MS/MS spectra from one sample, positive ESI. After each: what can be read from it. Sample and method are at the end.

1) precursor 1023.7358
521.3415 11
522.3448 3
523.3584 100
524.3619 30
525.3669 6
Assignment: Best ion formula, uncertain: C56H104NaO14+. Much of the strong signal is not assigned to this ion. Elutes at 7.7 min.

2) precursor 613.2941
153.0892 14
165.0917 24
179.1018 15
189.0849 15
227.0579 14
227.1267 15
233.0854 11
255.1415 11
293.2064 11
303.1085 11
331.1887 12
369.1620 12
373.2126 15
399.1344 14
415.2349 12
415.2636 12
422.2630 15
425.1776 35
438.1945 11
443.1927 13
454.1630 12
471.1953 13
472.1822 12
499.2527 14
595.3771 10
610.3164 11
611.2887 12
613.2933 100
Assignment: Best ion formula, uncertain: C29H50KO11+. Another ion of the same compound would help confirm this. Elutes at 5.3 min.

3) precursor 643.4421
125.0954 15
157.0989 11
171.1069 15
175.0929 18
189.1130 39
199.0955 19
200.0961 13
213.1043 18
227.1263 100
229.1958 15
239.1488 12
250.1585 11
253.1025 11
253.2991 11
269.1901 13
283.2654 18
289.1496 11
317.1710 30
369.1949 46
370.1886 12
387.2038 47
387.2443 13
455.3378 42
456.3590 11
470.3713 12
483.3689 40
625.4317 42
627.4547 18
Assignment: Losses from the precursor: H2O to 625.4317. Elutes at 7.8 min.

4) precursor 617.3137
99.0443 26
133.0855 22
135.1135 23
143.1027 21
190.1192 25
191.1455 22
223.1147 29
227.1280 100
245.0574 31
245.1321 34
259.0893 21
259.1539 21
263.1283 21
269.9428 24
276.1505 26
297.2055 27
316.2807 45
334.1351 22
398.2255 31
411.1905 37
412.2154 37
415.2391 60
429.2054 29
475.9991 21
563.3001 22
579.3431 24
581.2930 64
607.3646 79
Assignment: Losses from the precursor: 2 H2O to 581.2930. Elutes at 4.9 min.

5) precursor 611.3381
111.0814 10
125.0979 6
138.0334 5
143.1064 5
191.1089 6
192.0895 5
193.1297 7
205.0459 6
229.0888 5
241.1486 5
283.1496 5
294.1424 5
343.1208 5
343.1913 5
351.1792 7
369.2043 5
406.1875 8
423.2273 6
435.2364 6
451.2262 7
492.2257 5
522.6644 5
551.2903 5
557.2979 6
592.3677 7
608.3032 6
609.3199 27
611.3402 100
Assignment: Small ions: 111.0814 C7H11O+. Elutes at 5.4 min.

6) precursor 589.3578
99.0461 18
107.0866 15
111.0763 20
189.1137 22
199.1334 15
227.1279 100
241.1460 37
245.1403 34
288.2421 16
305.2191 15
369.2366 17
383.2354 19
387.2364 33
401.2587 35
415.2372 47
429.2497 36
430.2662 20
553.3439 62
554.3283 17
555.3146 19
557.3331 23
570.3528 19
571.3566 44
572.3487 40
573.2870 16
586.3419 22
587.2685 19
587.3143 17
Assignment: Losses from the precursor: CH4O to 557.3331. Elutes at 5.4 min.

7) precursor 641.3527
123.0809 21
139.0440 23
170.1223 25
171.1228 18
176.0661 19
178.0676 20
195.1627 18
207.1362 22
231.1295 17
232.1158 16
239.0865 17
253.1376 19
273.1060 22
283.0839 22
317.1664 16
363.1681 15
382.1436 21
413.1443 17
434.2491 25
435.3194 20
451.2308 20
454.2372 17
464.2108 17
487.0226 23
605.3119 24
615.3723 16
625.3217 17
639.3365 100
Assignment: Small ions: 123.0809 C8H11O+. Elutes at 5.1 min.

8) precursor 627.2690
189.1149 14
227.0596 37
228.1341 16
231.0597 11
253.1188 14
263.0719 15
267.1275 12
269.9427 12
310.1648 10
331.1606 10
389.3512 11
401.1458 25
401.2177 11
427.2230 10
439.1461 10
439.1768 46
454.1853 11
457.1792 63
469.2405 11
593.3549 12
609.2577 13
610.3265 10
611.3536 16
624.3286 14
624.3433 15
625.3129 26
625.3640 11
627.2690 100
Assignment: Best ion formula, uncertain: C36H39N2O8+. Another ion of the same compound would help confirm this. Elutes at 5.2 min.
Fragment ions: 189.1149 C12H15NO+•; 231.0597 C8H11N2O6+; 253.1188 C12H17N2O4+; 310.1648 C16H24NO5+; 331.1606 C15H25NO7+•; 439.1461 C23H23N2O7+ (loss of C13H16O); 454.1853 C25H28NO7+ (loss of C11H11NO); 469.2405 C34H31NO+•; 609.2577 C36H37N2O7+ (loss of H2O); 627.2690 C36H39N2O8+ precursor

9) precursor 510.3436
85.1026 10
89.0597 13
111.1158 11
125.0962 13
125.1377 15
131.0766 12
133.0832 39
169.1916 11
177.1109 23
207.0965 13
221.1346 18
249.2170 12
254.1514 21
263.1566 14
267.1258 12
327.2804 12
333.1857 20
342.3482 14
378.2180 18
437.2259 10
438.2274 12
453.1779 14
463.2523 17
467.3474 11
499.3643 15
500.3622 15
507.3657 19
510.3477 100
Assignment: Small ions: 111.1158 C8H15+, 89.0597 C4H9O2+. Commonly read as 89.0597 (polyethylene glycol unit), though other structures fit. Elutes at 8.2 min.

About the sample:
Organism or sample type: Homo sapiens
Acquired on: maXis
Preparation in this study: Skin swabs extracted and analysed by untargeted LC-MS/MS on a maXis QTOF instrument.
Material: skin swab
Clinical group: psoriasis
Project: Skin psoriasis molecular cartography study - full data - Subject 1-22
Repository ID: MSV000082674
